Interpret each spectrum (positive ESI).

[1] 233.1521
strong (>30%): 86.0973 [C5H12N+] 233.1525 [C10H21N2O4+ precursor]
medium (5-30%): 84.0445 [C4H6NO+] 93.0407 96.0427 132.1096 147.0282 148.0998 156.0771 174.1312 175.0899 186.1148 [C9H16NO3+ (CH5NO lost)] 215.0090 215.1096 215.1397 [C10H19N2O3+ (H2O lost)] 217.0442 224.1305 225.0999
Result: C10H21N2O4+; most likely C10H20N2O4 as [M+H]+. No structure assigned. Class: Carboxylic acids and derivatives. A better scan would help confirm this. Confidence 0.78. Retention time: 0.8 min.

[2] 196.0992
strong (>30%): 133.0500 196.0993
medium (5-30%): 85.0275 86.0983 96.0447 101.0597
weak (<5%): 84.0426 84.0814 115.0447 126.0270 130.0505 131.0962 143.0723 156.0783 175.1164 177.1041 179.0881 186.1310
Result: Tentative composition C10H14NO3+. A better scan would help confirm this. Retention time: 0.8 min.

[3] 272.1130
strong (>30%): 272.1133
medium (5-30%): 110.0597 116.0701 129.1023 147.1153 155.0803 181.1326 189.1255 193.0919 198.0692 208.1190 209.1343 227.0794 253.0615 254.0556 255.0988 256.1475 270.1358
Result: Tentative composition C12H18NO6+. This ion alone may not settle the call. Retention time: 0.8 min.

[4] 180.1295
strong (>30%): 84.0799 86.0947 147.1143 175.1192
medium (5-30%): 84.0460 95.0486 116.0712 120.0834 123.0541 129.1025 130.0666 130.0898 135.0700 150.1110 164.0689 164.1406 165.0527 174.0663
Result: No confident formula. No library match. Retention time: 0.8 min.

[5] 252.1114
strong (>30%): 136.0630 [C5H6N5+] 137.0464 [C5H5N4O+]
medium (5-30%): 126.0540 138.0526 205.0937 206.0962 252.1106 [C10H14N5O3+ precursor]
weak (<5%): 117.0558 [C5H9O3+] 120.0842 129.1048 145.0715 [C4H9N4O2+]
Result: [M+H]+ of C10H13N5O3; best candidate, uncertain: Deoxyadenosine, Nc1ncnc2c1ncn2C1CC(O)C(CO)O1. Confidence 0.56. Retention time: 0.8 min.
Chance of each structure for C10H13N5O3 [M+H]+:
0.56 Deoxyadenosine, Nc1ncnc2c1ncn2C1CC(O)C(CO)O1
0.04 5'-deoxyadenosine, CC1OC(n2cnc3c(N)ncnc32)C(O)C1O
0.04 cordycepin, Nc1ncnc2c1ncn2C1OC(CO)CC1O
0.36 not listed

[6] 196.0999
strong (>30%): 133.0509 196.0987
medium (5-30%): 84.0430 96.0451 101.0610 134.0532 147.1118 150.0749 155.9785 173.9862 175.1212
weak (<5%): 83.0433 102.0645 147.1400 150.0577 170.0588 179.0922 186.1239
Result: No confident formula. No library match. Retention time: 0.8 min.

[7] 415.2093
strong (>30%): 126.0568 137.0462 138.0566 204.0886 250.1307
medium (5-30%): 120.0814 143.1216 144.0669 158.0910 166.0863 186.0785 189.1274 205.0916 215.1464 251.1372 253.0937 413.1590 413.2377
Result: By mass alone: 126.0568 C6H8NO2+. Candidate ion formulas, none certain: C19H31N2O8+ 0.17. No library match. Retention time: 0.8 min.

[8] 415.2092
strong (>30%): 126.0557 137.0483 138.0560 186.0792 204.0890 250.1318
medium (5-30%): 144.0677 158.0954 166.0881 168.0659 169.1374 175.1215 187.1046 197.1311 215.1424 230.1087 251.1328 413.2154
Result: Candidate ion formulas, none certain: C19H31N2O8+ 0.21. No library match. Retention time: 0.8 min.

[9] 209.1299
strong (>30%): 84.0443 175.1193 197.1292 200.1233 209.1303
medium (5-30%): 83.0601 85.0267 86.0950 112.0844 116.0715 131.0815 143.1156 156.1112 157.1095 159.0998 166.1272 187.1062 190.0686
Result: By mass alone: 116.0715 C5H10NO2+. No confident formula. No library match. Retention time: 0.8 min.

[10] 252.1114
strong (>30%): 136.0630 [C5H6N5+] 137.0475 252.1130 [C10H14N5O3+ precursor]
medium (5-30%): 138.0472 187.0792 205.0959
weak (<5%): 120.0808 [C8H10N+] 130.0892 204.0870 [C9H10N5O+ (CH4O2 lost)] 235.1192
Result: [M+H]+ of C10H13N5O3; best candidate, uncertain: Deoxyadenosine, Nc1ncnc2c1ncn2C1CC(O)C(CO)O1. Confidence 0.57. Retention time: 0.8 min.
Chance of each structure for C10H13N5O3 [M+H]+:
0.57 Deoxyadenosine, Nc1ncnc2c1ncn2C1CC(O)C(CO)O1
0.04 5'-deoxyadenosine, CC1OC(n2cnc3c(N)ncnc32)C(O)C1O
0.04 cordycepin, Nc1ncnc2c1ncn2C1OC(CO)CC1O
0.35 not listed

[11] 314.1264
strong (>30%): 296.1133 [C14H18NO6+ (H2O lost)] 314.1259 [C14H20NO7+ precursor]
medium (5-30%): 84.0794 86.0978 [C5H12N+] 137.0450 [C4H9O5+] 148.0675 165.0583 190.0890 200.1405 225.0903 250.1115 270.1643 278.1022 [C14H16NO5+ (2 H2O lost)] 279.1042 296.0787 297.1138 312.1163 312.2995
Result: Tentative composition C14H20NO7+. A better scan would help confirm this. Confidence 0.54. Retention time: 0.8 min.

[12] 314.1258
strong (>30%): 165.0565 [C9H9O3+] 250.1058 296.1144 [C14H18NO6+ (H2O lost)] 297.1200 312.2994
medium (5-30%): 86.0969 [C5H12N+] 107.0511 [C7H7O+] 116.0741 120.0817 [C8H10N+] 123.0516 166.0894 183.0795 [C13H11O+] 184.0713 185.0902 187.0793 196.0968 [C10H14NO3+] 213.1267 278.0859
Result: Tentative composition C14H20NO7+. A better scan would help confirm this. Confidence 0.64. Retention time: 0.8 min.

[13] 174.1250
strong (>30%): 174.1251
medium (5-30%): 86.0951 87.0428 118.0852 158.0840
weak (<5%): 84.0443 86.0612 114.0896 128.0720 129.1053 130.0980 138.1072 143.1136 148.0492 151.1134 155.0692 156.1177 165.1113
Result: Tentative composition C7H16N3O2+. A better scan would help confirm this. Retention time: 0.8 min.

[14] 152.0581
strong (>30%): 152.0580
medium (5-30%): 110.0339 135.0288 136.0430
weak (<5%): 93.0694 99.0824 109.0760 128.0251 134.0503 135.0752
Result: The ion is C5H6N5O+. Retention time: 0.9 min.

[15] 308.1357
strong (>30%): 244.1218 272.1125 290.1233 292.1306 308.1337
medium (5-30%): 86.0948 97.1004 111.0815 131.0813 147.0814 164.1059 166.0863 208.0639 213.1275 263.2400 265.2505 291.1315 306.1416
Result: Tentative composition C12H22NO8+. A better scan would help confirm this. Retention time: 0.9 min.

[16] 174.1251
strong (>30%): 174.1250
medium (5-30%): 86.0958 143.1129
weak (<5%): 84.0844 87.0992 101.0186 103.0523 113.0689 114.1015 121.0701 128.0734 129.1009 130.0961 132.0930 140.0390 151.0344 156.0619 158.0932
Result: Tentative composition C7H16N3O2+. A better scan would help confirm this. Retention time: 0.9 min.

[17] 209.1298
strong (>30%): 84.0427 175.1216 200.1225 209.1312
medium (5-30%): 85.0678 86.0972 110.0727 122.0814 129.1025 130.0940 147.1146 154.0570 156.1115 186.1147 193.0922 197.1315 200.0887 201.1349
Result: By mass alone: 86.0972 C5H12N+. Commonly read as 86.0972 (leucine or isoleucine immonium), though other structures fit. No confident formula. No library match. Retention time: 0.9 min.

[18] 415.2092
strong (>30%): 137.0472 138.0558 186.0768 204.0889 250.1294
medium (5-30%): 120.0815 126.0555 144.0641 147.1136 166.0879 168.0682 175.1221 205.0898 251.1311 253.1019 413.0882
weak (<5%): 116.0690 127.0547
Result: By mass alone: 120.0815 C8H10N+. Commonly read as 120.0815 (phenylalanine immonium), though other structures fit. Candidate ion formulas, none certain: C19H31N2O8+ 0.18. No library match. Retention time: 0.9 min.

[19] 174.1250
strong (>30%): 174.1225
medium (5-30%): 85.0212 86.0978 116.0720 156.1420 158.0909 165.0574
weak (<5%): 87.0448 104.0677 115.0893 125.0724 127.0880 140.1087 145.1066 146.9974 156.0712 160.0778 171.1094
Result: Tentative composition C7H16N3O2+. A better scan would help confirm this. Retention time: 0.9 min.

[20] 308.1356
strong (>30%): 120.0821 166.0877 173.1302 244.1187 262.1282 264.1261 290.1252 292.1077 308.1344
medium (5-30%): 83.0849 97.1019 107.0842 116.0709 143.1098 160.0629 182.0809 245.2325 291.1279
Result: Tentative composition C12H22NO8+. A better scan would help confirm this. Retention time: 0.9 min.

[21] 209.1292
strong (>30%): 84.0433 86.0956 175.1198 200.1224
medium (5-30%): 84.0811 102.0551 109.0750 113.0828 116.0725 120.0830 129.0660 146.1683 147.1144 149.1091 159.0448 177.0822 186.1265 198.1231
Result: Tentative composition C11H17N2O2+. This spectrum alone may not be enough to confirm it. Some main peaks are unassigned, so the spectrum may be mixed. Retention time: 0.9 min.

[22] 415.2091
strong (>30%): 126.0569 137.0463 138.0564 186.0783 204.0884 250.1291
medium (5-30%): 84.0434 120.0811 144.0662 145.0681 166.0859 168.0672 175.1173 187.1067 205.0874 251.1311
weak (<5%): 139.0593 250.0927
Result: By mass alone: 126.0569 C6H8NO2+. Candidate ion formulas, none certain: C19H31N2O8+ 0.27. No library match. Retention time: 0.9 min.

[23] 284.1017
strong (>30%): 152.0579 [C5H6N5O+]
medium (5-30%): 84.0830 110.0337 [C4H4N3O+] 120.0810 [C8H10N+] 135.0330 153.0420 [C5H5N4O2+] 153.0598 166.0884 182.0794 226.1548 284.1021 [C10H14N5O5+ precursor]
weak (<5%): 167.0942 [C7H11N4O+] 169.1009 175.1205 247.2450 275.2657
Result: C10H14N5O5+; most likely C10H13N5O5 as [M+H]+. No structure assigned. Confidence 0.86. Retention time: 0.9 min.
Chance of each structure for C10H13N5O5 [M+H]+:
0.23 Guanosine, Nc1nc2c(ncn2C2OC(CO)C(O)C2O)c(=O)[nH]1
0.04 Crotonoside, Nc1nc(O)nc2c1ncn2C1OC(CO)C(O)C1O
0.03 CC1(O)C(O)C(O)OC1n1cnc2c(=O)[nH]c(N)nc21
0.70 not listed

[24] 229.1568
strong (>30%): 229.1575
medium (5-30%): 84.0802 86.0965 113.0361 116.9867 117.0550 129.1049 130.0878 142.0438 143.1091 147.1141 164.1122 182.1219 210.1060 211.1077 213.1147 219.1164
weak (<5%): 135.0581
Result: Tentative composition C11H21N2O3+. A better scan would help confirm this. Retention time: 0.9 min.

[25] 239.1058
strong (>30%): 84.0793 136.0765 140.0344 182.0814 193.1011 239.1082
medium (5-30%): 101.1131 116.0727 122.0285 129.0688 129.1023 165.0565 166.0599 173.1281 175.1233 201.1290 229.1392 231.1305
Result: Precursor loses CH2O2 to 193.1011. By mass alone: 116.0727 C5H10NO2+. Candidate ion formulas, none certain: C11H15N2O4+ 0.21. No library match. Retention time: 0.9 min.

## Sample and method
Species: Mus musculus
Instrument: maXis
Preparation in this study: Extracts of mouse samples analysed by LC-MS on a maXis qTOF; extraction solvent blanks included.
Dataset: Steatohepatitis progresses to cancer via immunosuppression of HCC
Keywords: HCC, NAFLD, NASH
MassIVE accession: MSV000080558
